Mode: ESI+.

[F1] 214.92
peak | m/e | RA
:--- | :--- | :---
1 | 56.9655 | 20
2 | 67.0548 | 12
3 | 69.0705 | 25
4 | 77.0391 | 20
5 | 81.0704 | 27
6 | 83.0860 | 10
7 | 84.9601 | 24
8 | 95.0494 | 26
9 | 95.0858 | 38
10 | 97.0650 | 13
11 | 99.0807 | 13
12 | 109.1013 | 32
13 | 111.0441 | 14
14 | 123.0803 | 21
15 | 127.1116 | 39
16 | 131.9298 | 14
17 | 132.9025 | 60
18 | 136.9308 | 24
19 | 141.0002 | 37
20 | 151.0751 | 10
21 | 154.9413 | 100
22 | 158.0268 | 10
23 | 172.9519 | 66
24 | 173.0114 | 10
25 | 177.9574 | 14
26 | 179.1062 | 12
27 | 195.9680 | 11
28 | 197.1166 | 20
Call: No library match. No formula scored well. It comes off at 1716 s.

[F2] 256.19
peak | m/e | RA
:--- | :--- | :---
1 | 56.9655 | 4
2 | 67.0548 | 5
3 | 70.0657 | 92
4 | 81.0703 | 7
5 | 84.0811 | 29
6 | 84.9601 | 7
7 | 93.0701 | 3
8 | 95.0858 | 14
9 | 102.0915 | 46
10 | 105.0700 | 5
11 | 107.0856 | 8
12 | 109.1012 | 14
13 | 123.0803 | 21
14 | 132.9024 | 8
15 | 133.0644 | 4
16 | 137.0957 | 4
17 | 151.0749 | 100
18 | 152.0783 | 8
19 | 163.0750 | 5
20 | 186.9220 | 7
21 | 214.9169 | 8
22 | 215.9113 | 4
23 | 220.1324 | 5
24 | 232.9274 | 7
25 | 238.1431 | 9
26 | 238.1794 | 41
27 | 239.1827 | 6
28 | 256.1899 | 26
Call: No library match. No formula scored well. By mass alone: 123.0803 C8H11O+, 109.1012 C8H13+, 107.0856 C8H11+, 102.0915 C5H12NO+, 95.0858 C7H11+, 84.0811 C5H10N+. Often a marker: 84.0811 (lysine or pipecolate immonium); isomers are possible. It comes off at 1715 s.

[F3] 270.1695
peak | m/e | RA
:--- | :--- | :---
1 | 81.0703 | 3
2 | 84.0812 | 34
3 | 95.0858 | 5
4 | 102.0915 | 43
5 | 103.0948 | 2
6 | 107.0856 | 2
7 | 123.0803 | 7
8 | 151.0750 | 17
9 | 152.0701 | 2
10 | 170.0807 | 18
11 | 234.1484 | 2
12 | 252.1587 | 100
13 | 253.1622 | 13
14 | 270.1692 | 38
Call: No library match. No formula scored well. By mass alone: 170.0807 C8H12NO3+, 123.0803 C8H11O+, 102.0915 C5H12NO+, 95.0858 C7H11+. It comes off at 1685 s.

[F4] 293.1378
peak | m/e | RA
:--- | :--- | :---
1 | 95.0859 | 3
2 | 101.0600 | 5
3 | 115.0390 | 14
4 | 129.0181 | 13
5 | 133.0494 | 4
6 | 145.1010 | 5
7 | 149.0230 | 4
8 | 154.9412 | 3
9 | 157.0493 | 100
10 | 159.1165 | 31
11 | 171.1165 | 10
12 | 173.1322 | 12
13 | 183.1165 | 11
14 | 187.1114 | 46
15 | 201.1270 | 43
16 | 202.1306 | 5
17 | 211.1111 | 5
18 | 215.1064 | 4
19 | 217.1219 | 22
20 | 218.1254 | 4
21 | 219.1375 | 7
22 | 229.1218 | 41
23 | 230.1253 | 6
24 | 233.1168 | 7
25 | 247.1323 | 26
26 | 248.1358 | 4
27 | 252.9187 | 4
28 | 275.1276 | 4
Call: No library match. No formula scored well. By mass alone: 173.1322 C13H17+, 171.1165 C13H15+, 159.1165 C12H15+, 157.0493 C7H9O4+, 145.1010 C11H13+, 129.0181 C5H5O4+, 115.0390 C5H7O3+, 101.0600 C5H9O2+. It comes off at 1714 s.

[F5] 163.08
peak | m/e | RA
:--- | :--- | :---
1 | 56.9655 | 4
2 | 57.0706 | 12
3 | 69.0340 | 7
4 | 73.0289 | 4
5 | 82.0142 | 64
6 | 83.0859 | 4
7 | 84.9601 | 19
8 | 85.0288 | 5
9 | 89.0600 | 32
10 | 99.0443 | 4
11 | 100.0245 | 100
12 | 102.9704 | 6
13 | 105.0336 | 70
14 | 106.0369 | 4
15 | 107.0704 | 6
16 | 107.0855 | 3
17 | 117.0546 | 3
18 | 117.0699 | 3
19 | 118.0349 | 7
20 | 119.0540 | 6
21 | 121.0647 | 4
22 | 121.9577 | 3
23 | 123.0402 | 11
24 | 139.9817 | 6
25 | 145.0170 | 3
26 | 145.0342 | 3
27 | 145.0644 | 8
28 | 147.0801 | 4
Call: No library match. No formula scored well. By mass alone: 89.0600 C4H9O2+. Often a marker: 89.0600 (polyethylene glycol unit); isomers are possible. It comes off at 1704 s.

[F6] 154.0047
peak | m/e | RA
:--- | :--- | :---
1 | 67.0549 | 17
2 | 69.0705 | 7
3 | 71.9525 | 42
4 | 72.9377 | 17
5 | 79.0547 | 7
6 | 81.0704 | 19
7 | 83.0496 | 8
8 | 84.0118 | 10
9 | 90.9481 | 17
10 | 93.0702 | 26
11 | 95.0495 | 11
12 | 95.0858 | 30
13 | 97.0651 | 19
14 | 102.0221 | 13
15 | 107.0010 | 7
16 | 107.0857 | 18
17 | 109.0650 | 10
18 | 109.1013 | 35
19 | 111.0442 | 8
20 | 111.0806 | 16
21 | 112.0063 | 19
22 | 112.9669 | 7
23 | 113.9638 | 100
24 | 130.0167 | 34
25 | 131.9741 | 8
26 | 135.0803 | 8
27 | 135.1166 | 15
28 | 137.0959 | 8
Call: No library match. No formula scored well. It comes off at 1707 s.

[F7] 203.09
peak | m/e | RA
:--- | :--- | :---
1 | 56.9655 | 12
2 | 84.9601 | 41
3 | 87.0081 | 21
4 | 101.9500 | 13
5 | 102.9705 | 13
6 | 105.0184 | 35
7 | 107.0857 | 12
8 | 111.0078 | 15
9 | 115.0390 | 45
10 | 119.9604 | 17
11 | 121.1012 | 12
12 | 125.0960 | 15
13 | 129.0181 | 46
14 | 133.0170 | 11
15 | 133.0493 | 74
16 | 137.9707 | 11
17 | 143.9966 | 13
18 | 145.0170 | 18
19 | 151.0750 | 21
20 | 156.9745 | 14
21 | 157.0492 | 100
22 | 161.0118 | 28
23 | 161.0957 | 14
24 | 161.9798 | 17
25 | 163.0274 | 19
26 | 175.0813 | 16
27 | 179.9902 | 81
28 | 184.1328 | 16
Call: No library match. No formula scored well. By mass alone: 157.0492 C7H9O4+, 151.0750 C9H11O2+, 133.0493 C5H9O4+, 129.0181 C5H5O4+, 125.0960 C8H13O+, 115.0390 C5H7O3+, 105.0184 C3H5O4+. It comes off at 1716 s.

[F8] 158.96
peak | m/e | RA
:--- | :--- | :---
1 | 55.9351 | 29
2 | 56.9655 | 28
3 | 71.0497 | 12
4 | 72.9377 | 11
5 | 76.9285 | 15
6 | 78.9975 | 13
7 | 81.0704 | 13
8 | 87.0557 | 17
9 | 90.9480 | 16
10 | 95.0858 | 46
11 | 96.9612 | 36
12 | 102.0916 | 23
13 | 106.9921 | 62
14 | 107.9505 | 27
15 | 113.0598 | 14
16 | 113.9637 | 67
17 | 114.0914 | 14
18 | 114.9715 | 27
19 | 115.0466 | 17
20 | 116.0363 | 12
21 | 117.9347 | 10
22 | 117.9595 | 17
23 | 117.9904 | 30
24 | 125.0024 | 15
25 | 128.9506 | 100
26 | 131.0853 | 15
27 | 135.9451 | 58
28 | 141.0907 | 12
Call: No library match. No formula scored well. It comes off at 1714 s.

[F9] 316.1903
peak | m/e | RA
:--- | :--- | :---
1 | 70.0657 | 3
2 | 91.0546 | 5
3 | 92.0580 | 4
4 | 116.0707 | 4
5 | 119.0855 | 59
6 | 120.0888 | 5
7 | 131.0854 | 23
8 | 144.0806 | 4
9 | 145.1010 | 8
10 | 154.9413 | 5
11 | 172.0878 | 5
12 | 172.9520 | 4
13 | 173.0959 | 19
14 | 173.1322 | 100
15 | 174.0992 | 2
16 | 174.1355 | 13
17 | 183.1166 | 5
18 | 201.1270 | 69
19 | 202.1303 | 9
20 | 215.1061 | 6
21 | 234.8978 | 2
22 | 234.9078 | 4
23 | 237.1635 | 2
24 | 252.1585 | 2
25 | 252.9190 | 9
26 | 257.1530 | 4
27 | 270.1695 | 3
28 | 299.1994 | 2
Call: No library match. No formula scored well. By mass alone: 173.1322 C13H17+, 145.1010 C11H13+, 131.0854 C10H11+, 119.0855 C9H11+, 91.0546 C7H7+. It comes off at 1710 s.

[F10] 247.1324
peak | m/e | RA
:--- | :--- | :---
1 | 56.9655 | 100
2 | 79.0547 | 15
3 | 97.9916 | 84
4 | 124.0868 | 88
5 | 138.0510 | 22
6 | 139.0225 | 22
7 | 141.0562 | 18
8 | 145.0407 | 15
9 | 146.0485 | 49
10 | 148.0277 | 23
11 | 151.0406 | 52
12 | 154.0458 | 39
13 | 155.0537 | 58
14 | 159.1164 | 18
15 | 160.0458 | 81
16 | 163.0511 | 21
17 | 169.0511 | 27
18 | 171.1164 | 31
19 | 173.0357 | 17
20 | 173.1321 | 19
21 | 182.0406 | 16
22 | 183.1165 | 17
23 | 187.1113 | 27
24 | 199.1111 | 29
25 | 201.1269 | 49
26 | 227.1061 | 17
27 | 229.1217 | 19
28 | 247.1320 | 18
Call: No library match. No formula scored well. By mass alone: 173.1321 C13H17+, 171.1164 C13H15+, 159.1164 C12H15+, 124.0868 C6H10N3+. It comes off at 1710 s.

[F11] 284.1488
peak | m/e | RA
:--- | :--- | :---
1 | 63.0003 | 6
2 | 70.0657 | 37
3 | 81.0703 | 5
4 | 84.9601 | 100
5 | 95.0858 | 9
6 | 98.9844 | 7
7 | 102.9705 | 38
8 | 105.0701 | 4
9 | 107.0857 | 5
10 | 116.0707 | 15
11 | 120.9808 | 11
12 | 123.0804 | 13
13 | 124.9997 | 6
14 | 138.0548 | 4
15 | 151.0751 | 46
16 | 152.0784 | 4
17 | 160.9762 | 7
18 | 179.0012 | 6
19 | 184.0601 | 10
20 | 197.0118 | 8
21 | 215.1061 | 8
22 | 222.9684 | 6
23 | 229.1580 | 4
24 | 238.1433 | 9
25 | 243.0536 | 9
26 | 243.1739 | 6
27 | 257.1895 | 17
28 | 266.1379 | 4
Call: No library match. No formula scored well. By mass alone: 151.0751 C9H11O2+, 123.0804 C8H11O+, 116.0707 C5H10NO2+, 107.0857 C8H11+, 95.0858 C7H11+. It comes off at 1714 s.

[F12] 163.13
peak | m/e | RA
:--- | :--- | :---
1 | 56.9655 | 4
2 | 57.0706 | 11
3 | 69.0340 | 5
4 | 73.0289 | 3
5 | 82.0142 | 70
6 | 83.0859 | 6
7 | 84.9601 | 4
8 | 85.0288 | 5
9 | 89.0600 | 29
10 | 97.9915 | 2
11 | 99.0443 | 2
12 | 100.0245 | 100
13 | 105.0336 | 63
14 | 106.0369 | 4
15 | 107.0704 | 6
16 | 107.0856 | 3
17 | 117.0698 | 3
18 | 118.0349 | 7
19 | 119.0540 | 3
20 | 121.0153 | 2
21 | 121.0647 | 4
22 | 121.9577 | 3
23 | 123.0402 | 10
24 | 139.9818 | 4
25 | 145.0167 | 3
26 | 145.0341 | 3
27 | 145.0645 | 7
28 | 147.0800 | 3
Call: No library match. No formula scored well. By mass alone: 89.0600 C4H9O2+. Often a marker: 89.0600 (polyethylene glycol unit); isomers are possible. It comes off at 1686 s.

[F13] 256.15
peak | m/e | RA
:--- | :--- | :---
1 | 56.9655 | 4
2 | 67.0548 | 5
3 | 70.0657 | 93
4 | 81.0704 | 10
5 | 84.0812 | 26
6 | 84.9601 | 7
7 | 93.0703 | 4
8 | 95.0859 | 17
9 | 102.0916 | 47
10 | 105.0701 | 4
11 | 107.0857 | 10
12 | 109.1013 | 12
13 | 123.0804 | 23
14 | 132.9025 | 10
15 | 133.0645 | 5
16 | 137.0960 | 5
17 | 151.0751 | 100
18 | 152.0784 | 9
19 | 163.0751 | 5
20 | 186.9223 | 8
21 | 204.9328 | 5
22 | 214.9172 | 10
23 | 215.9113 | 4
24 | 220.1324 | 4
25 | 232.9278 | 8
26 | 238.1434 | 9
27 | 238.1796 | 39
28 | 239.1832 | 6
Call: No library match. No formula scored well. By mass alone: 102.0916 C5H12NO+, 95.0859 C7H11+. It comes off at 1715 s.

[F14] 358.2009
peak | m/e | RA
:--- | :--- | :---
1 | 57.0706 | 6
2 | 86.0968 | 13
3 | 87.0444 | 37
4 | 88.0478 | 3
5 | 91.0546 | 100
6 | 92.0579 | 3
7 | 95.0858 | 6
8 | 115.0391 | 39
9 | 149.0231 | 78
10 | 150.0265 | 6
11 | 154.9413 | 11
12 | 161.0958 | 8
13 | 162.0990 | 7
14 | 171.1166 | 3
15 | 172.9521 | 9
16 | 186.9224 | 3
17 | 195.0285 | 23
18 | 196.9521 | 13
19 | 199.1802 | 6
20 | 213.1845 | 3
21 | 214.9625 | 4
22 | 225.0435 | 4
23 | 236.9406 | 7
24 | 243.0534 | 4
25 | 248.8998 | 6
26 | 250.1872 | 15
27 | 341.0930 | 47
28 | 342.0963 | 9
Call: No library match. No formula scored well. By mass alone: 115.0391 C5H7O3+, 95.0858 C7H11+. It comes off at 1713 s.

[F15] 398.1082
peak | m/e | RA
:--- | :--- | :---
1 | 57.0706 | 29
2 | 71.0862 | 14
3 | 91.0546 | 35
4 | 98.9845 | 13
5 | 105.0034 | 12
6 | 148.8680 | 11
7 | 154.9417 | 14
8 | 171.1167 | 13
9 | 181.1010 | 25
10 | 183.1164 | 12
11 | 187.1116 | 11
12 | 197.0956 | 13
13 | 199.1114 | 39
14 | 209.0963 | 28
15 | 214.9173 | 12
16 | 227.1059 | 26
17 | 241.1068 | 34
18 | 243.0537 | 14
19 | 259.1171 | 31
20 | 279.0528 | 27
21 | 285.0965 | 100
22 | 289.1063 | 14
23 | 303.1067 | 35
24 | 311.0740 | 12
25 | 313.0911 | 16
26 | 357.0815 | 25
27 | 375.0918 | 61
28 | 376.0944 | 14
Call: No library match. No formula scored well. By mass alone: 171.1167 C13H15+, 91.0546 C7H7+. Often a marker: 91.0546 (benzyl or tropylium); isomers are possible. It comes off at 1706 s.

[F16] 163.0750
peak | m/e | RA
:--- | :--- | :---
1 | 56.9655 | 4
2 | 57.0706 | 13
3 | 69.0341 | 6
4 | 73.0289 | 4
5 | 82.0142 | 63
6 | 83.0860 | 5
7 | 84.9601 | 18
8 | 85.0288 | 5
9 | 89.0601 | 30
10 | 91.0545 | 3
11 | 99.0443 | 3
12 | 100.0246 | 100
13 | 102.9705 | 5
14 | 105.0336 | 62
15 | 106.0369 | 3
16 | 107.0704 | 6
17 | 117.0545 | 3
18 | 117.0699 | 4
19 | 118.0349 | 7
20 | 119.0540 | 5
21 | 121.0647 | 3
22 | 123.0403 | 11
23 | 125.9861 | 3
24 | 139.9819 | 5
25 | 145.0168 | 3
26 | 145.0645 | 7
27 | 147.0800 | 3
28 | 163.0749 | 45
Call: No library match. No formula scored well. By mass alone: 89.0601 C4H9O2+. Often a marker: 89.0601 (polyethylene glycol unit); isomers are possible. It comes off at 1684 s.

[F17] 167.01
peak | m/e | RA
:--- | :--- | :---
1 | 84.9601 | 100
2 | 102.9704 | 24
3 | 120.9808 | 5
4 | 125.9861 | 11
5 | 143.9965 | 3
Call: Likely calcium adduct ion: CaC3H8N2O2Na+. It comes off at 1707 s.

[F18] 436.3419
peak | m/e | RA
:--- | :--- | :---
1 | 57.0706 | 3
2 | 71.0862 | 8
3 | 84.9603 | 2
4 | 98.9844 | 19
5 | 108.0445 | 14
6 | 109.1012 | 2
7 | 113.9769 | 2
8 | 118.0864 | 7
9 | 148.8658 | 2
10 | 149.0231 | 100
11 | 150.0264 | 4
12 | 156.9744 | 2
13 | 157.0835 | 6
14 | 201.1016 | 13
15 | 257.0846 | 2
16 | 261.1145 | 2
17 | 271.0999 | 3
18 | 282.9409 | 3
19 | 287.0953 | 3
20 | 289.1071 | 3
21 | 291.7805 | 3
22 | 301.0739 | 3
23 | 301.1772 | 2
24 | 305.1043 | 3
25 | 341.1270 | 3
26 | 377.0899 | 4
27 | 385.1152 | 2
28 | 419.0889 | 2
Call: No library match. No formula scored well. By mass alone: 118.0864 C5H12NO2+, 108.0445 C6H6NO+. It comes off at 1715 s.

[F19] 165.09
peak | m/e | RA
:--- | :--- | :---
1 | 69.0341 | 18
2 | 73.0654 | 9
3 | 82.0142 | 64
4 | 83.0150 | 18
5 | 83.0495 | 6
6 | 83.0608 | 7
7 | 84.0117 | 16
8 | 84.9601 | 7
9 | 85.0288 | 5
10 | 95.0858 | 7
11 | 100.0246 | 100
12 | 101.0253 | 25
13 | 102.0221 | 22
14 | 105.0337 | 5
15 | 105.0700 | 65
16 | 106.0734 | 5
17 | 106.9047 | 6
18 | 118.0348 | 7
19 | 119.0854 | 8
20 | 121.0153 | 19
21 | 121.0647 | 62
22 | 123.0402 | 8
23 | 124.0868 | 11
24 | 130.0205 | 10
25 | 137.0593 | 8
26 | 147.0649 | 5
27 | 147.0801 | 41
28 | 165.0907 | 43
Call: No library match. No formula scored well. By mass alone: 124.0868 C6H10N3+, 121.0647 C8H9O+, 119.0854 C9H11+, 105.0700 C8H9+, 95.0858 C7H11+. It comes off at 1684 s.

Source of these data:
Species: Aspergillus wentii
MS platform: Q Exactive
Dataset: FAC-MS A terreus
MassIVE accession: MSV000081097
